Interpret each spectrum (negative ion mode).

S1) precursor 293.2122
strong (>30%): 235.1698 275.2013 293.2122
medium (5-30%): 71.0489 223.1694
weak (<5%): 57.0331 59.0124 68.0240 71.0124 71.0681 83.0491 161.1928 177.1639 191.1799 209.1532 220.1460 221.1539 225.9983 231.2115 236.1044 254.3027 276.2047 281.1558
Best ion formula, uncertain: C18H29O3-. This spectrum alone may not be enough to confirm it. Energy setting: 27.5.

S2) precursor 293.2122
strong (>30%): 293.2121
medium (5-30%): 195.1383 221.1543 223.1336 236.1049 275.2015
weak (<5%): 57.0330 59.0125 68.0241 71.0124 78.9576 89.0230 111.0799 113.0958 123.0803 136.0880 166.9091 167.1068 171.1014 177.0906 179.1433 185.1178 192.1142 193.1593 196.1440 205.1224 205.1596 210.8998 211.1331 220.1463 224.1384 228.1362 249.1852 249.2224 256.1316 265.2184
Best ion formula, uncertain: C18H29O3-. This spectrum alone may not be enough to confirm it. Energy setting: 27.5.

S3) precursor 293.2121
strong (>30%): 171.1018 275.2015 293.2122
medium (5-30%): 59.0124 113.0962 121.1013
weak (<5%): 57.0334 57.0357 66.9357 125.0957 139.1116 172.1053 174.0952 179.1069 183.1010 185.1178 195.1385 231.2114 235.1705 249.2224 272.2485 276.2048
Best ion formula, uncertain: C18H29O3-. This spectrum alone may not be enough to confirm it. Energy setting: 27.5.

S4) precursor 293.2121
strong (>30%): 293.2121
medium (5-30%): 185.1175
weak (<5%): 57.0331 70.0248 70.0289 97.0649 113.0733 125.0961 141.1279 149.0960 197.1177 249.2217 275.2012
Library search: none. Formula: undetermined. Neutral losses: H2O to 275.2012, CO2 to 249.2217. Energy setting: 27.5.

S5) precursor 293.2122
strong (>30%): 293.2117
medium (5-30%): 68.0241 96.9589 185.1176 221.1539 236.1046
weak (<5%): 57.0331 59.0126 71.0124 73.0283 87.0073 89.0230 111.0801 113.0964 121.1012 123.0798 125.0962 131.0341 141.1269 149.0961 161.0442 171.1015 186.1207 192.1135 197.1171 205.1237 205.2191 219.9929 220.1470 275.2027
Best ion formula, uncertain: C18H29O3-. This spectrum alone may not be enough to confirm it. Energy setting: 27.5.

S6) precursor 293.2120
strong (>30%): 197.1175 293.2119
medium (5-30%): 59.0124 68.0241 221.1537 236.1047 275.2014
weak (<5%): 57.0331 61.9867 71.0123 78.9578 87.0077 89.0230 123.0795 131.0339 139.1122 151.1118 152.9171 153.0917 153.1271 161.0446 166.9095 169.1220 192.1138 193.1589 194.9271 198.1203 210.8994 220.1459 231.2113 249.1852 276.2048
Best ion formula, uncertain: C18H29O3-. This spectrum alone may not be enough to confirm it. Energy setting: 27.5.

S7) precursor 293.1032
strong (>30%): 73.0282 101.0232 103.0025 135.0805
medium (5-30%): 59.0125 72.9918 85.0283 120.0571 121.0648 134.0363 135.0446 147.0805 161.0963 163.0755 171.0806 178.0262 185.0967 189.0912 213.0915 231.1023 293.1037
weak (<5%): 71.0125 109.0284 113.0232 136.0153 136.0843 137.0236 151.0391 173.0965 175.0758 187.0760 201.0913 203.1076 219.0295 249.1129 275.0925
C15H17O6-; most likely C15H18O6 as [M-H]-. No structure assigned. Energy setting: 27.5.

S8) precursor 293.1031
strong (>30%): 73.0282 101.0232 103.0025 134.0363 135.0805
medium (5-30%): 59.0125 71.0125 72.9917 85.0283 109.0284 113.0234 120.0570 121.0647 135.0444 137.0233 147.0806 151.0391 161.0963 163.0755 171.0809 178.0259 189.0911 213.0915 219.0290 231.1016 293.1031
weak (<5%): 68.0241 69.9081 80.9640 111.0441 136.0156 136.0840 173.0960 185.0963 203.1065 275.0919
C15H17O6-; most likely C15H18O6 as [M-H]-. No structure assigned. Energy setting: 27.5.

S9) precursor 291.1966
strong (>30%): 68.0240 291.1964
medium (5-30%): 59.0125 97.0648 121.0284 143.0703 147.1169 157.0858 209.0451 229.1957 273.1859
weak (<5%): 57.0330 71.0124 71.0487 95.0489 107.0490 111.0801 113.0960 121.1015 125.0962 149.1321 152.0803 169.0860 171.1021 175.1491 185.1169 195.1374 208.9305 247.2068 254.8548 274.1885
Composition C18H27O3-; not identified further. Energy setting: 27.5.

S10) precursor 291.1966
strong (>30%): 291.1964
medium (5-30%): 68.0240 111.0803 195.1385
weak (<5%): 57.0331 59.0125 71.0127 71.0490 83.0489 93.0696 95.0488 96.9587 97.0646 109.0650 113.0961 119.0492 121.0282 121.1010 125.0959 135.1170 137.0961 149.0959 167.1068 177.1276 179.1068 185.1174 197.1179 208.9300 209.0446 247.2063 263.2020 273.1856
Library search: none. Formula: undetermined. Neutral losses: H2O to 273.1856, CO2 to 247.2063. Energy setting: 27.5.

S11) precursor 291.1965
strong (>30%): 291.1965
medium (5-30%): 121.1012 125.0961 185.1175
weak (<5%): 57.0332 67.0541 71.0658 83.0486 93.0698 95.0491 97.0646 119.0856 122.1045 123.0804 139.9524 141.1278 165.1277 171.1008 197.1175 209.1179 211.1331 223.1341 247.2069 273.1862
Best ion formula, uncertain: C18H27O3-. This spectrum alone may not be enough to confirm it. Energy setting: 27.5.

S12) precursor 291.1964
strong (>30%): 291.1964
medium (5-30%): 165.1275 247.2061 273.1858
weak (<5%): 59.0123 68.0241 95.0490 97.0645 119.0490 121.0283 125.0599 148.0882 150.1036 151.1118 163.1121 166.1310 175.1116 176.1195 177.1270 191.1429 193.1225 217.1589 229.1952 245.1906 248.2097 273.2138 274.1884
Best ion formula, uncertain: C18H27O3-. This spectrum alone may not be enough to confirm it. Energy setting: 27.5.

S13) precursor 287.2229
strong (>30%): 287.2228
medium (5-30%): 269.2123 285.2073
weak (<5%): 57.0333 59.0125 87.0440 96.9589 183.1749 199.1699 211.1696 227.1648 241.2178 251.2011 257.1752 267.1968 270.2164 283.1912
Composition C16H31O4-; not identified further. Energy setting: 27.5.

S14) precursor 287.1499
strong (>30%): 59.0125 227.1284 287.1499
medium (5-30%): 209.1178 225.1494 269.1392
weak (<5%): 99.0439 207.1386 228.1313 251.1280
Composition C14H23O6-; not identified further. Energy setting: 27.5.

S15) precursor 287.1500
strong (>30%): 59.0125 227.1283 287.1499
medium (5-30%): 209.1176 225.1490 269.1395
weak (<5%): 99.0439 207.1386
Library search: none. Formula: undetermined. Neutral losses: H2O to 269.1395, C2H4O2 to 227.1283. Energy setting: 27.5.

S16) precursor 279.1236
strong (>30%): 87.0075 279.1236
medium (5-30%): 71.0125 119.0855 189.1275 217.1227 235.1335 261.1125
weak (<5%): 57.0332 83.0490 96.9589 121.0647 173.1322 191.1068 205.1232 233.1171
Composition C15H19O5-; not identified further. Energy setting: 27.5.

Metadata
Study organism: Taraxacum mongolicum
MS platform: Q Exactive
Data set: Reference metabolome of Taraxacum mongolicum, several tissues, redundant spectra removed
